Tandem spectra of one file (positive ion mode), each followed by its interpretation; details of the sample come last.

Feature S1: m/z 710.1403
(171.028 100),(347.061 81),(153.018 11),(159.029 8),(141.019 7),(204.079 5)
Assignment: Fragments with one fitting formula: 159.029 C6H7O5+, 141.019 C6H5O4+. Formula: undetermined. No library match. RT 152 s.

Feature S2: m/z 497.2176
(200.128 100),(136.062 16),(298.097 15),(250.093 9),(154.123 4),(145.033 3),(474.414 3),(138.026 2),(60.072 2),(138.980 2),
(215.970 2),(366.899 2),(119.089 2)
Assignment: Fragments with one fitting formula: 136.062 C5H6N5+. Commonly read as 136.062 (protonated adenine), though other structures fit. Candidate ion formulas, none certain: C21H33N6O6S+ 0.21. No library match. RT 120 s.

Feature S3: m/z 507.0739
(337.052 100) C13H14NaO9+,(345.021 80) C14H10NaO9+,(507.073 71) C20H20NaO14+ precursor,(185.042 30) C6H10NaO5+,(337.249 10),(337.291 6),(193.010 6) C7H6NaO5+,(82.887 6),(337.213 5),(217.786 5),
(374.771 5),(370.309 5),(117.117 4),(58.036 4)
Assignment: Tentatively O=C(Oc1cc(C(=O)OC2OC(CO)C(O)C(O)C2O)cc(O)c1O)c1cc(O)c(O)c(O)c1 or a related isomer (C20H20O14, [M+Na]+). Likely class: Tannins. (p = 0.51). RT 192 s.

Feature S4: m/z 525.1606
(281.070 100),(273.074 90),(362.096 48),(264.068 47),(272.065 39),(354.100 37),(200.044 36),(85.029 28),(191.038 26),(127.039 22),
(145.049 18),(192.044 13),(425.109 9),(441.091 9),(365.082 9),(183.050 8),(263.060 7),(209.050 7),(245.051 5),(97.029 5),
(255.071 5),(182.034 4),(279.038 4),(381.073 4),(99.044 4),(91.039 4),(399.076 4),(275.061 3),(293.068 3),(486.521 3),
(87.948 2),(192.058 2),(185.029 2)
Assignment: Fragments with one fitting formula: 127.039 C6H7O3+, 85.029 C4H5O2+. Formula: undetermined. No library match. RT 112 s.

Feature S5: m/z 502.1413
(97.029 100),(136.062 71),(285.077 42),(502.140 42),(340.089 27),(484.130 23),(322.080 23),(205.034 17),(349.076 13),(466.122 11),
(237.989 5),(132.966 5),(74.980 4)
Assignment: Losses from the precursor: H2O to 484.130, 2 H2O to 466.122, C6H10O5 to 340.089. Fragments with one fitting formula: 136.062 C5H6N5+, 97.029 C5H5O2+. Commonly read as 136.062 (protonated adenine), though other structures fit. Formula: undetermined. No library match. RT 114 s.

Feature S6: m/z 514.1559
(182.081 100) C9H12NO3+,(165.054 60) C9H9O3+,(136.076 35) C8H10NO+,(123.044 4) C7H7O2+,(147.044 2)
Assignment: Ion formula probably C22H28NO13+. Another ion of the same compound would help confirm this. (p = 0.54). RT 134 s.

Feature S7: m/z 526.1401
(171.029 100) C7H7O5+,(127.039 26) C6H7O3+,(85.029 22) C4H5O2+,(145.049 16) C6H9O4+,(153.018 16) C7H5O4+,(141.018 14) C6H5O4+,(303.070 13) C12H15O9+,(109.029 11) C6H5O2+,(285.058 9),(515.304 5),
(120.115 5),(51.067 5),(159.082 4)
Assignment: Ion C19H28NO16+, likely [M+NH4]+ of C19H24O16; structure open. (p = 0.74). RT 117 s.

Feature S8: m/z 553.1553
(391.102 100) C19H19O9+,(553.153 84) C25H29O14+ precursor,(373.090 49),(337.359 14),(377.663 7),(225.074 6),(349.832 6),(117.060 6),(154.119 6),(75.985 5),
(65.966 5)
Assignment: Ion formula probably C25H29O14+. (p = 0.72). RT 113 s.
Possible structures for C25H28O14 [M+H]+ (probability): 6-Hydroxymyricetin 3,6,3',5'-tetramethyl ether 7-glucoside, COc1cc(-c2oc3cc(OC4OC(CO)C(O)C(O)C4O)c(OC)c(O)c3c(=O)c2OC)cc(OC)c1O (0.19); COc1cc(OC2OC(CO)C(O)C(O)C2O)c2c(c1)OC1C(O)Oc3cc(OC)c(OC)cc3C1(O)C2=O (0.15); not listed (0.66)

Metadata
Sample origin: Euphorbia milii var. splendens
MS platform: Orbitrap Fusion
Setting: botanical garden, adult live plants
Material: flower
Title: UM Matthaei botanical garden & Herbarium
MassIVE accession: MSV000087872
